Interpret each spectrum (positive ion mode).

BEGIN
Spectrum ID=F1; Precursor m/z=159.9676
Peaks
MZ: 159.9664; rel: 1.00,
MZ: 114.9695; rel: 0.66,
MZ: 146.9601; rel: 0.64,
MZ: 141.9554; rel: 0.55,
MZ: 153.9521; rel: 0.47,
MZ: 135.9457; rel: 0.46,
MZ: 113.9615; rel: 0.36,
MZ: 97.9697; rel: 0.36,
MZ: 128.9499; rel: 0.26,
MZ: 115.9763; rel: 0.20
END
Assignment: Likely inorganic or metal-containing ion. Estimated probability 0.80. Retention time: 886 s.

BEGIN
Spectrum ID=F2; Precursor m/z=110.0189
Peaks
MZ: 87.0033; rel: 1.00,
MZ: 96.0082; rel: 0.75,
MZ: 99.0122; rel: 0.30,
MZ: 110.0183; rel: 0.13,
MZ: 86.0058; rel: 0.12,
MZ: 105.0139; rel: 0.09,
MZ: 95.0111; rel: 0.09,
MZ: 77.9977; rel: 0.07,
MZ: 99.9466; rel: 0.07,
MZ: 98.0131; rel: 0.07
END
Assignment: Probably not a sample metabolite as such: magnesium adduct ion, MgC2H7O2Na+. Estimated probability 0.81. Retention time: 886 s.

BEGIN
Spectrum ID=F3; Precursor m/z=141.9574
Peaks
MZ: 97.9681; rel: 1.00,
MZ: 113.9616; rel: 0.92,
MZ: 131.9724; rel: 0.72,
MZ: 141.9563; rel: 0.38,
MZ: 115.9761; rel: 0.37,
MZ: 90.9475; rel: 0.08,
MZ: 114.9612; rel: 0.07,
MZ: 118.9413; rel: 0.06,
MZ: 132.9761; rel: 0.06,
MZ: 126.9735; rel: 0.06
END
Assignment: Likely inorganic or metal-containing ion. Estimated probability 0.80. Retention time: 891 s.

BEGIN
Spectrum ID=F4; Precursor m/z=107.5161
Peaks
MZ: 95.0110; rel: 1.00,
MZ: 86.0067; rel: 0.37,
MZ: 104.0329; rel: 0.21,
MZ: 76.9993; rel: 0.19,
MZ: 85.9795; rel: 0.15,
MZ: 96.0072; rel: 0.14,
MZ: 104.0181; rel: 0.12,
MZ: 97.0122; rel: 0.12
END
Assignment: Formula: undetermined. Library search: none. Retention time: 889 s.

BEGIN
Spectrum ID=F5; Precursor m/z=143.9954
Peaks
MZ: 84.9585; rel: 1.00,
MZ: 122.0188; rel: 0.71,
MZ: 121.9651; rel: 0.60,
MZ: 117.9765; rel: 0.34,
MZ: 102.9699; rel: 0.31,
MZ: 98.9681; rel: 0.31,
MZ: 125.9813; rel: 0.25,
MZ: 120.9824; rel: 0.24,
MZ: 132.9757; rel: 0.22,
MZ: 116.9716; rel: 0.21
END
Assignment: Likely inorganic or metal-containing ion. Estimated probability 0.80. Retention time: 888 s.

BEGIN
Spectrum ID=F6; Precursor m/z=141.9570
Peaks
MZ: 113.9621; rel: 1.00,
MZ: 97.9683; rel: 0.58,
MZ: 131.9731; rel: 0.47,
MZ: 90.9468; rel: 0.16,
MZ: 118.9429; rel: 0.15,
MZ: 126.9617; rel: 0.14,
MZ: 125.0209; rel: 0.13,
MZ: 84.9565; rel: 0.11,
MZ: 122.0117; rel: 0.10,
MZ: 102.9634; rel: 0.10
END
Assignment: Likely inorganic or metal-containing ion. Estimated probability 0.80. Retention time: 898 s.

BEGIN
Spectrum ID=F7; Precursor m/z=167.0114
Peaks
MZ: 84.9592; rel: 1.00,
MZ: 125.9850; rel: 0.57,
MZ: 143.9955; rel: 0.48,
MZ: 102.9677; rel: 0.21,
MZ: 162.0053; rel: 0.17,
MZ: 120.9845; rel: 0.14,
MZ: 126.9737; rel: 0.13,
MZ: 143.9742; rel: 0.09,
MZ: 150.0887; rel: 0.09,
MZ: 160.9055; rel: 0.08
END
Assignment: Likely inorganic or metal-containing ion. Estimated probability 0.80. Retention time: 895 s.

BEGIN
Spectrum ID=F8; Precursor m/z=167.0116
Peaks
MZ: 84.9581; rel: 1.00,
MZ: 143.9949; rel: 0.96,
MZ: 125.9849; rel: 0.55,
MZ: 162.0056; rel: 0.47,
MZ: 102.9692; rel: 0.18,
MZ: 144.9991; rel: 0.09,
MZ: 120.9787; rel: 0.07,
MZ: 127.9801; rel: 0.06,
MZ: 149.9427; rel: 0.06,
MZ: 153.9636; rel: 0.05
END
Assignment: Likely inorganic or metal-containing ion. Estimated probability 0.80. Retention time: 893 s.

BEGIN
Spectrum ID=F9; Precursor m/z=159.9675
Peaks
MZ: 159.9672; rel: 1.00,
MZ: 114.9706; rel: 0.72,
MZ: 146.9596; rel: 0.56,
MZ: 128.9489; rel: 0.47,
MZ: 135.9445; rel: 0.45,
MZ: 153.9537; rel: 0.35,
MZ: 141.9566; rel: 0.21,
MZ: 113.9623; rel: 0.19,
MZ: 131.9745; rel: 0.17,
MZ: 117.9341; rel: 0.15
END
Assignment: Likely inorganic or metal-containing ion. Estimated probability 0.80. Retention time: 895 s.

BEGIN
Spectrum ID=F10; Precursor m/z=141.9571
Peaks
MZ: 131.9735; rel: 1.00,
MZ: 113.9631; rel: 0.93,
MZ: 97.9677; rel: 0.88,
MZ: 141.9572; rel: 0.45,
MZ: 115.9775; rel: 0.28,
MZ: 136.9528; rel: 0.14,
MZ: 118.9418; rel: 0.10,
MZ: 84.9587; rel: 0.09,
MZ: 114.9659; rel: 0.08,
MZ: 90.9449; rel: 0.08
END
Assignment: Likely inorganic or metal-containing ion. Estimated probability 0.80. Retention time: 894 s.

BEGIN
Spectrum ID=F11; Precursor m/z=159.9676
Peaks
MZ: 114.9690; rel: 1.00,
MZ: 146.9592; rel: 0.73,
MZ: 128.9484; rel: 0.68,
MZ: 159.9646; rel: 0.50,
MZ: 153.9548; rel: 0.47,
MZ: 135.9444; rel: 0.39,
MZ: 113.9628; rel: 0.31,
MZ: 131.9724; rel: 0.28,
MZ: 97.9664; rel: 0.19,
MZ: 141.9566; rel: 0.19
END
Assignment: Likely inorganic or metal-containing ion. Estimated probability 0.80. Retention time: 888 s.

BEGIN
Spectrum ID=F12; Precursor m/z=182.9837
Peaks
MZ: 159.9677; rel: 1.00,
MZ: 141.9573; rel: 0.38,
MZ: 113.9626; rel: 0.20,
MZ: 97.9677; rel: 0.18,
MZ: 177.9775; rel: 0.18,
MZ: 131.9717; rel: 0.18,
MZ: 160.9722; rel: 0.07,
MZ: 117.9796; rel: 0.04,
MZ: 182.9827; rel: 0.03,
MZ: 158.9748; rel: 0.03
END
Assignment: Likely inorganic or metal-containing ion. Estimated probability 0.80. Retention time: 888 s.

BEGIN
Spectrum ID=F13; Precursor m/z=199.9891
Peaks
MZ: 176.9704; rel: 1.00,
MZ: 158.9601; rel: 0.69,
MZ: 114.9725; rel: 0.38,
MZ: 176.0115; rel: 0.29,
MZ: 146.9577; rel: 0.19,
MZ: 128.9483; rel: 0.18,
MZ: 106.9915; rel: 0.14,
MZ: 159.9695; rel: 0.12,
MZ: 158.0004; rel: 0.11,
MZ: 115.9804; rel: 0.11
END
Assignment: Likely inorganic or metal-containing ion. Estimated probability 0.80. Retention time: 892 s.

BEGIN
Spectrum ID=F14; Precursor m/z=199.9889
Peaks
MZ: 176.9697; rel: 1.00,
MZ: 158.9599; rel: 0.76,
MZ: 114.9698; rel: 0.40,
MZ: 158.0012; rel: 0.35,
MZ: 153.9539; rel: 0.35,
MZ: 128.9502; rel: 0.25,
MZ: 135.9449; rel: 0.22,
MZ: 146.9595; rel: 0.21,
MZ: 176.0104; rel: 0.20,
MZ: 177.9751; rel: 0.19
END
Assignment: Likely inorganic or metal-containing ion. Estimated probability 0.80. Retention time: 893 s.

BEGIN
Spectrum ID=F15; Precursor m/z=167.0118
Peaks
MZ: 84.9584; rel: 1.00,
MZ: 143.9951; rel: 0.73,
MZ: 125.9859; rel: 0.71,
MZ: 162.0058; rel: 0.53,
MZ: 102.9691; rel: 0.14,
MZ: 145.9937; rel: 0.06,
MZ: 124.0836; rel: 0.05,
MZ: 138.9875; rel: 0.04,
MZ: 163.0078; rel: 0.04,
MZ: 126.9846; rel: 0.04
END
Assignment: Likely inorganic or metal-containing ion. Estimated probability 0.80. Retention time: 890 s.

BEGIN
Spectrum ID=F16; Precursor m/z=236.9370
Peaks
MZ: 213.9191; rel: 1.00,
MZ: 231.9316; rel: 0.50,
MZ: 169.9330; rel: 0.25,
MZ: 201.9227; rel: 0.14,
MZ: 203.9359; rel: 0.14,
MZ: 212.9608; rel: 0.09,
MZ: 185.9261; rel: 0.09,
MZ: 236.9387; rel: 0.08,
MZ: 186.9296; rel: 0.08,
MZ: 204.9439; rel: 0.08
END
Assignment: Likely inorganic or metal-containing ion. Estimated probability 0.80. Retention time: 897 s.

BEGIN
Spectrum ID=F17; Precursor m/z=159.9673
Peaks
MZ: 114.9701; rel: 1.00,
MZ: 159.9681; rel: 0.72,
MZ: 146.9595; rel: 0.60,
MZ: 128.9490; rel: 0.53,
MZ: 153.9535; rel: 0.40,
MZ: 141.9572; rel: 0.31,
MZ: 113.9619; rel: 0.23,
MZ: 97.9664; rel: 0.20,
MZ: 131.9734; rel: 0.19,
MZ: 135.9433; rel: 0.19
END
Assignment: Likely inorganic or metal-containing ion. Estimated probability 0.80. Retention time: 893 s.

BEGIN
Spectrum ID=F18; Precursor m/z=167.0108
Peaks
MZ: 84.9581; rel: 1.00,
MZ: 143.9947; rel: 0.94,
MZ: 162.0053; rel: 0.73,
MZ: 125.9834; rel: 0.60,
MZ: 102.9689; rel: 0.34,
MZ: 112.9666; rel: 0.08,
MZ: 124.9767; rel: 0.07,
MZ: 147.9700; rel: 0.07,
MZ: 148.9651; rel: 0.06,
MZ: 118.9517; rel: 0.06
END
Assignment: Likely inorganic or metal-containing ion. A better scan would help confirm this. Estimated probability 0.72. Retention time: 894 s.

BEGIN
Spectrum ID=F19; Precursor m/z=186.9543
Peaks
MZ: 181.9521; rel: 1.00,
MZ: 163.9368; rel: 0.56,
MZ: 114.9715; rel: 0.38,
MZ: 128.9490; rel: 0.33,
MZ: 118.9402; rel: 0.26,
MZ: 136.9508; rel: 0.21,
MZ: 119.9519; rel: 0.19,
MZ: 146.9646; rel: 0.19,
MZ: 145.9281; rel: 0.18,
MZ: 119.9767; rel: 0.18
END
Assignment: Likely inorganic or metal-containing ion. Estimated probability 0.80. Retention time: 899 s.

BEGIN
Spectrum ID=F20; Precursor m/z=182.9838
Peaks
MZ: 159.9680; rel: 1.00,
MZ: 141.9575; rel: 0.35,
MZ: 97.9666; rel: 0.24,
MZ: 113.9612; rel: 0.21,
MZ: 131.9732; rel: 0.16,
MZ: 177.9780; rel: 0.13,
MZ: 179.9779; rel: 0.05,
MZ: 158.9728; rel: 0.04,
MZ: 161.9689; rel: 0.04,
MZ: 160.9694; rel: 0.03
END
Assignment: Likely inorganic or metal-containing ion. Estimated probability 0.80. Retention time: 886 s.

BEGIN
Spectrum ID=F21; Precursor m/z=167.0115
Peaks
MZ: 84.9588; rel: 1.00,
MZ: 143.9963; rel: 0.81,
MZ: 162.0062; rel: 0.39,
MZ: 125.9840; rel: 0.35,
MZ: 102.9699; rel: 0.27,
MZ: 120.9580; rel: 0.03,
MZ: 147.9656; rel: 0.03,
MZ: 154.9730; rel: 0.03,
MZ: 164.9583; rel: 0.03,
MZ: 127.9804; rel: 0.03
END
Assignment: Likely inorganic or metal-containing ion. Estimated probability 0.80. Retention time: 889 s.

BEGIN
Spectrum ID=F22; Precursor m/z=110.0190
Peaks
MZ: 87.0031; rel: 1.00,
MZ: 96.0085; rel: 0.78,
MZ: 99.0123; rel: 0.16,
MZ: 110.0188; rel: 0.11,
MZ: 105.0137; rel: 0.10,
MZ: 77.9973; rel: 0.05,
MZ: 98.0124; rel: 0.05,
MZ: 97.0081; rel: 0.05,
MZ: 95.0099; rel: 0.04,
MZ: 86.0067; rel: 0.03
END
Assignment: Probably not a sample metabolite as such: magnesium adduct ion, MgC2H7O2Na+. Estimated probability 0.81. Retention time: 887 s.

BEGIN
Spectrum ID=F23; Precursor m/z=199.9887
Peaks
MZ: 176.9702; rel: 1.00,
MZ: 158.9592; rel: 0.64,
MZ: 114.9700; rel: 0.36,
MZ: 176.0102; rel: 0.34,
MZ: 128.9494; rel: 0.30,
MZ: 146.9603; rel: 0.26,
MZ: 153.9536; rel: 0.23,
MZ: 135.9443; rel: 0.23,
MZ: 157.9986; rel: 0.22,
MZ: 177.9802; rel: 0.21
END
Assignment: Likely inorganic or metal-containing ion. Estimated probability 0.80. Retention time: 894 s.

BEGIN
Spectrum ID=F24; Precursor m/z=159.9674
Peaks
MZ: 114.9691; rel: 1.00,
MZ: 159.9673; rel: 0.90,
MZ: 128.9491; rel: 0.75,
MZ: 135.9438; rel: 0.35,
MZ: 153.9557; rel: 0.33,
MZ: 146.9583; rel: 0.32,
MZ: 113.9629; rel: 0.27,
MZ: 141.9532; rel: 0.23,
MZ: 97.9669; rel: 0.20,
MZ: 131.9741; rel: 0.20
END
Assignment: Likely inorganic or metal-containing ion. Estimated probability 0.80. Retention time: 896 s.

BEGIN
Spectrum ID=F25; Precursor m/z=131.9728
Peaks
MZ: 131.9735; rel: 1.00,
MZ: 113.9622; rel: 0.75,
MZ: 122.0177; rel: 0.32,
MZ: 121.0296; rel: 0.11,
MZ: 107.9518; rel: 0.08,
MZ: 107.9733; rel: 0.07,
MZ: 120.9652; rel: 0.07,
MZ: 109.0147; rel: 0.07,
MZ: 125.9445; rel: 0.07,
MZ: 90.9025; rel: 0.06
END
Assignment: Probably not a sample metabolite as such: iron adduct ion, FeC2H6NO2+. A better scan would help confirm this. Estimated probability 0.94. Retention time: 887 s.

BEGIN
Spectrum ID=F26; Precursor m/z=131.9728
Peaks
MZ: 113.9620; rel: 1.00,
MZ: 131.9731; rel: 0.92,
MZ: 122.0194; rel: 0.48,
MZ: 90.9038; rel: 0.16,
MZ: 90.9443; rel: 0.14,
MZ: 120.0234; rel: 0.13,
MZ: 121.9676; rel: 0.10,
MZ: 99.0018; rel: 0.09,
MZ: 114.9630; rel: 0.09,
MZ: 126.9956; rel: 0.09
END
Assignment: Probably not a sample metabolite as such: iron adduct ion, FeC2H6NO2+. A better scan would help confirm this. Estimated probability 0.94. Retention time: 886 s.

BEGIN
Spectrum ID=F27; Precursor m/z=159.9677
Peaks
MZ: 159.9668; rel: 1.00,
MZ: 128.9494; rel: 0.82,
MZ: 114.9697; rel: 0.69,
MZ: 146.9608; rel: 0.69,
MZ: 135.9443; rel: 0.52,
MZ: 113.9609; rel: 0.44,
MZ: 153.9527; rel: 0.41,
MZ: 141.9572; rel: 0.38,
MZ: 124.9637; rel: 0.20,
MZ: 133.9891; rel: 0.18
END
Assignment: Likely inorganic or metal-containing ion. Estimated probability 0.80. Retention time: 887 s.

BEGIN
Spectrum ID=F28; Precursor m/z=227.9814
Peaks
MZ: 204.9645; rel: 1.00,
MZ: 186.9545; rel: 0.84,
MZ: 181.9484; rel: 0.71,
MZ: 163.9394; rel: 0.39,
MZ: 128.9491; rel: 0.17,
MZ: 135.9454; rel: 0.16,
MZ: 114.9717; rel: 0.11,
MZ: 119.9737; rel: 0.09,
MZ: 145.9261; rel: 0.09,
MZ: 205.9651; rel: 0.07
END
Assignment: Likely inorganic or metal-containing ion. Estimated probability 0.80. Retention time: 896 s.

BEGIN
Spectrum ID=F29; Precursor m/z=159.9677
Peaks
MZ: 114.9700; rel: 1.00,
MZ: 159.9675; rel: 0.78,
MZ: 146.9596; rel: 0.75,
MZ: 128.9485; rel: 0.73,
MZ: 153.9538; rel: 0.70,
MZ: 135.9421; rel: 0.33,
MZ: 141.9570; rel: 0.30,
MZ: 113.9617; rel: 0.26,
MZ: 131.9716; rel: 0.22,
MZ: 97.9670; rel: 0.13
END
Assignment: Likely inorganic or metal-containing ion. Estimated probability 0.80. Retention time: 892 s.

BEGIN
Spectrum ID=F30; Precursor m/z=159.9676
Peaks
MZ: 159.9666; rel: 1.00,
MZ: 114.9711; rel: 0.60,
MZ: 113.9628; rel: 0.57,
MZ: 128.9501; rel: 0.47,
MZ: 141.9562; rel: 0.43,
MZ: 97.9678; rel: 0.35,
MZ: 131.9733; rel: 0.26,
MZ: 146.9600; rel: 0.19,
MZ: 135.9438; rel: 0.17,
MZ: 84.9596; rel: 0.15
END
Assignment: Likely inorganic or metal-containing ion. Estimated probability 0.80. Retention time: 885 s.

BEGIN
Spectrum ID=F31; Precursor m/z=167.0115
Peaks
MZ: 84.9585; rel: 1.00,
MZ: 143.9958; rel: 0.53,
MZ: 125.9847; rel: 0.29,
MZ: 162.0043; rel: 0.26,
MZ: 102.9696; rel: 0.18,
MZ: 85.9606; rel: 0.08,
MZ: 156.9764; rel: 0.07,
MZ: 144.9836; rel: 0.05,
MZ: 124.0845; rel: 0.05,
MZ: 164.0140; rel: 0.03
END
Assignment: Likely inorganic or metal-containing ion. Estimated probability 0.80. Retention time: 895 s.

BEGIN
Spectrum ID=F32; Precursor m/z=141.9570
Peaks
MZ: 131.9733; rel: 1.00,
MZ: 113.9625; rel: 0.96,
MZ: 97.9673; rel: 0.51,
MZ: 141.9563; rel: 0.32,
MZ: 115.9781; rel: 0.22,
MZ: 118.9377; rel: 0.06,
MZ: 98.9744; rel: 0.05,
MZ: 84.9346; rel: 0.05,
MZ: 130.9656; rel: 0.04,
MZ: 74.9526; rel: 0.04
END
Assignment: Likely inorganic or metal-containing ion. Estimated probability 0.80. Retention time: 892 s.

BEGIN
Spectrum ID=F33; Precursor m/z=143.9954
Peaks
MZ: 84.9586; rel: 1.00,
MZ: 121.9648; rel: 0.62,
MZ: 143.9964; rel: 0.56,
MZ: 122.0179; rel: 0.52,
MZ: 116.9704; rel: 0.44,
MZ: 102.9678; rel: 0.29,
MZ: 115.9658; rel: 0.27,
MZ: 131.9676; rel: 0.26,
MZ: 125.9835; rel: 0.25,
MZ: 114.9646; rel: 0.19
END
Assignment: Likely inorganic or metal-containing ion. A better scan would help confirm this. Estimated probability 0.78. Retention time: 886 s.

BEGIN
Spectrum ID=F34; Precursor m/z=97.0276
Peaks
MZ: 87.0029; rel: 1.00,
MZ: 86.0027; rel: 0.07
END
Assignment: Best ion formula, uncertain: C5H5O2+. A better scan would help confirm this. Some main peaks are unassigned, so the spectrum may be mixed. Retention time: 889 s.

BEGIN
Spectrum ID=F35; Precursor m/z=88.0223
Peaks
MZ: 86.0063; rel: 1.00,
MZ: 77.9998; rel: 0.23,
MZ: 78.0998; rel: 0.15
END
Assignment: Ion formula C3H6NS+; adduct and structure open. A better scan would help confirm this. Retention time: 885 s.

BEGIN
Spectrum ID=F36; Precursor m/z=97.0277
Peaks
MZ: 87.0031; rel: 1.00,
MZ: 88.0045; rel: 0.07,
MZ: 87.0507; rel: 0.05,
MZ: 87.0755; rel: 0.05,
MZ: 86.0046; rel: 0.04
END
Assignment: Best ion formula, uncertain: C5H5O2+. A better scan would help confirm this. Some main peaks are unassigned, so the spectrum may be mixed. Retention time: 891 s.

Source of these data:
Source: Citrus sinensis
MS platform: maXis 4G
Preparation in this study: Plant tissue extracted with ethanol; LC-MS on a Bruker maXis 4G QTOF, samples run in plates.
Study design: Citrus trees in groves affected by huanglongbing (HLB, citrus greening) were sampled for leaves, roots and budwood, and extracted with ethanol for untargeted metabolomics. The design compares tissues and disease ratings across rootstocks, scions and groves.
Hlb disease rating: 3
Material: Roots
Genotype: rootstock: Sour Orange
Strain: Parson Brown
Health: Sick
Dataset: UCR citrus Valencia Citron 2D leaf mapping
